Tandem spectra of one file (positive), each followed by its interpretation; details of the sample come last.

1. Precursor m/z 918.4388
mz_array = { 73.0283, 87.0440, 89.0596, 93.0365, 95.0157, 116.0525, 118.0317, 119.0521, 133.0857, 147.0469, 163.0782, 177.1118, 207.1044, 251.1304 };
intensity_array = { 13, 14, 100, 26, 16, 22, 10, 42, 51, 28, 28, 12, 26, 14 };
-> Low-mass fragments fit 89.0596 C4H9O2+, 87.0440 C4H7O2+, 73.0283 C3H5O2+. Commonly read as 89.0596 (polyethylene glycol unit), though other structures fit. No formula scored well. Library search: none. Retention 9.1 min.

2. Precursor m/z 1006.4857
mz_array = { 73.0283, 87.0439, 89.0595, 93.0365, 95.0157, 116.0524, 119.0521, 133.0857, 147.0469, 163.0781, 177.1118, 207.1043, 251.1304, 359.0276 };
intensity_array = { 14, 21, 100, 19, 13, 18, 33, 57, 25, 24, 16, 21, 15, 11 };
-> Low-mass fragments fit 89.0595 C4H9O2+, 87.0439 C4H7O2+, 73.0283 C3H5O2+. Commonly read as 89.0595 (polyethylene glycol unit), though other structures fit. No formula scored well. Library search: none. Retention 9.0 min.

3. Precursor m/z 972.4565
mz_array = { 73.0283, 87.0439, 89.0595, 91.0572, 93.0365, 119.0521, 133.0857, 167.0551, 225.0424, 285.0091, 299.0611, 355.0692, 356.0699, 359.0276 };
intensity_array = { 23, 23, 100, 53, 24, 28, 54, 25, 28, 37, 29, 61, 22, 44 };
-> Low-mass fragments fit 89.0595 C4H9O2+, 87.0439 C4H7O2+, 73.0283 C3H5O2+. Commonly read as 89.0595 (polyethylene glycol unit), though other structures fit. No formula scored well. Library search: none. Retention 9.0 min.

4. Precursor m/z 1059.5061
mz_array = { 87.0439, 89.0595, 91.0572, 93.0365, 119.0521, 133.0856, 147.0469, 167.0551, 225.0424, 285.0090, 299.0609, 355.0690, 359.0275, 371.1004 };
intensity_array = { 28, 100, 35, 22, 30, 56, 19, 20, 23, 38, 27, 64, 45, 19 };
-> Low-mass fragments fit 89.0595 C4H9O2+, 87.0439 C4H7O2+. Commonly read as 89.0595 (polyethylene glycol unit), though other structures fit. No formula scored well. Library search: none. Retention 9.0 min.

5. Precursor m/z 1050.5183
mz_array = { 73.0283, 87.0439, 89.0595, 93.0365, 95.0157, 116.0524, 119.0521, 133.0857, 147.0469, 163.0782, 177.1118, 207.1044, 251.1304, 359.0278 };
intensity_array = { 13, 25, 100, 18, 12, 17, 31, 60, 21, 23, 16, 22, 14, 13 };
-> Low-mass fragments fit 89.0595 C4H9O2+, 87.0439 C4H7O2+, 73.0283 C3H5O2+. Commonly read as 89.0595 (polyethylene glycol unit), though other structures fit. No formula scored well. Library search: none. Retention 9.1 min.

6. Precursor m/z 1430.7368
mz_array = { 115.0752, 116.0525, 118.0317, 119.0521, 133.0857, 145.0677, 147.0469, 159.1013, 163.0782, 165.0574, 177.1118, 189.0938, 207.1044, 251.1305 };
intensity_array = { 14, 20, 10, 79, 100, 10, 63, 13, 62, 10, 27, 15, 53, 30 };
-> Low-mass fragments fit 159.1013 C8H15O3+, 115.0752 C6H11O2+. No formula scored well. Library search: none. Retention 9.1 min.

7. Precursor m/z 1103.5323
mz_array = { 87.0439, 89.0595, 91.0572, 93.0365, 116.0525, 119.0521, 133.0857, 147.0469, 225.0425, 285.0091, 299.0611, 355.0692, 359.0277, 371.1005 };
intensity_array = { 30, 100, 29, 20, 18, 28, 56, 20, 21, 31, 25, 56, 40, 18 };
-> Low-mass fragments fit 89.0595 C4H9O2+, 87.0439 C4H7O2+. Commonly read as 89.0595 (polyethylene glycol unit), though other structures fit. No formula scored well. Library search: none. Retention 9.0 min.

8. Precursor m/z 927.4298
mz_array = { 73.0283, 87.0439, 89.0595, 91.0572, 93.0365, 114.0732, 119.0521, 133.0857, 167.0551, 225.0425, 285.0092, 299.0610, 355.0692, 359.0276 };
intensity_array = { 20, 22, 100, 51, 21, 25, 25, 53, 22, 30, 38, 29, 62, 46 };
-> Low-mass fragments fit 89.0595 C4H9O2+, 87.0439 C4H7O2+, 73.0283 C3H5O2+. Commonly read as 89.0595 (polyethylene glycol unit), though other structures fit. No formula scored well. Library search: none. Retention 9.0 min.

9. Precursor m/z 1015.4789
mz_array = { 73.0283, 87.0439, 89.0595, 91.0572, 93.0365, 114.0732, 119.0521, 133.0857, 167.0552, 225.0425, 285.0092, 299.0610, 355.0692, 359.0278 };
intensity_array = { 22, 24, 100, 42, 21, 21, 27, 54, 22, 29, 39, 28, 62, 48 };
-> Low-mass fragments fit 89.0595 C4H9O2+, 87.0439 C4H7O2+, 73.0283 C3H5O2+. Commonly read as 89.0595 (polyethylene glycol unit), though other structures fit. No formula scored well. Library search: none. Retention 8.9 min.

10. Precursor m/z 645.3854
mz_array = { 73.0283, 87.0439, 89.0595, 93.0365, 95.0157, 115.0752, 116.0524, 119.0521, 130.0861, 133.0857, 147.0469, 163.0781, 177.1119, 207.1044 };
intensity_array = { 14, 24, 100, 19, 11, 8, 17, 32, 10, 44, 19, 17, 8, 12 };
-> Low-mass fragments fit 130.0861 C6H12NO2+, 115.0752 C6H11O2+, 89.0595 C4H9O2+, 87.0439 C4H7O2+, 73.0283 C3H5O2+. Commonly read as 89.0595 (polyethylene glycol unit), though other structures fit. No formula scored well. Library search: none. Retention 9.1 min.

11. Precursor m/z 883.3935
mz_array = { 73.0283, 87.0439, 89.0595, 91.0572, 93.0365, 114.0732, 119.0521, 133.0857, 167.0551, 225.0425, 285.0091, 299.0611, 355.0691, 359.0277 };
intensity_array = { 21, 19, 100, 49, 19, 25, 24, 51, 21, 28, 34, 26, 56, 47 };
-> Low-mass fragments fit 89.0595 C4H9O2+, 87.0439 C4H7O2+, 73.0283 C3H5O2+. Commonly read as 89.0595 (polyethylene glycol unit), though other structures fit. No formula scored well. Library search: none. Retention 9.0 min.

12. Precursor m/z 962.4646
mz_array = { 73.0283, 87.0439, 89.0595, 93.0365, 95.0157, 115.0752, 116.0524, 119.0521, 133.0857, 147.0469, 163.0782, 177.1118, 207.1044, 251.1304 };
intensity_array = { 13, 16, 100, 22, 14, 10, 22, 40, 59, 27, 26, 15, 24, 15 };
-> Low-mass fragments fit 115.0752 C6H11O2+, 89.0595 C4H9O2+, 87.0439 C4H7O2+, 73.0283 C3H5O2+. Commonly read as 89.0595 (polyethylene glycol unit), though other structures fit. No formula scored well. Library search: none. Retention 9.1 min.

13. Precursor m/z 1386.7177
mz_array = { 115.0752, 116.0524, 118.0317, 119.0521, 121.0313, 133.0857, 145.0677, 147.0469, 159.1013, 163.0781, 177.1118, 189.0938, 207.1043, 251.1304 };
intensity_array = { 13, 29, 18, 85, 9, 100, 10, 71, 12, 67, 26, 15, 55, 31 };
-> Low-mass fragments fit 159.1013 C8H15O3+, 115.0752 C6H11O2+. No formula scored well. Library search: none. Retention 9.1 min.

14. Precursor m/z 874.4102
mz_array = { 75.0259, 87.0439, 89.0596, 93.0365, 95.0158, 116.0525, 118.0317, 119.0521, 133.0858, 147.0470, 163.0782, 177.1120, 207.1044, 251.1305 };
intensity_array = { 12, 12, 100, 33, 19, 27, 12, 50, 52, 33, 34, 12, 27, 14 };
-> Low-mass fragments fit 89.0596 C4H9O2+, 87.0439 C4H7O2+. Commonly read as 89.0596 (polyethylene glycol unit), though other structures fit. No formula scored well. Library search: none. Retention 9.1 min.

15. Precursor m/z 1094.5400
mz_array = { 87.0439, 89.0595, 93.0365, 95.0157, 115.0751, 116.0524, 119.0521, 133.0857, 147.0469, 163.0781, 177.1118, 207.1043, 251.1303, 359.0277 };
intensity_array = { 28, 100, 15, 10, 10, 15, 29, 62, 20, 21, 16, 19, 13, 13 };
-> Low-mass fragments fit 115.0751 C6H11O2+, 89.0595 C4H9O2+, 87.0439 C4H7O2+. Commonly read as 89.0595 (polyethylene glycol unit), though other structures fit. No formula scored well. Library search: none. Retention 9.0 min.

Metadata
Source given for the study: built environment
Acquired on: Q Exactive
Surface location: building_door_handle
Extract: 50% ethanol
Material: metal surface swab
Setting: research building
Method: C18 positive ESI Q Exactive Plus
Title: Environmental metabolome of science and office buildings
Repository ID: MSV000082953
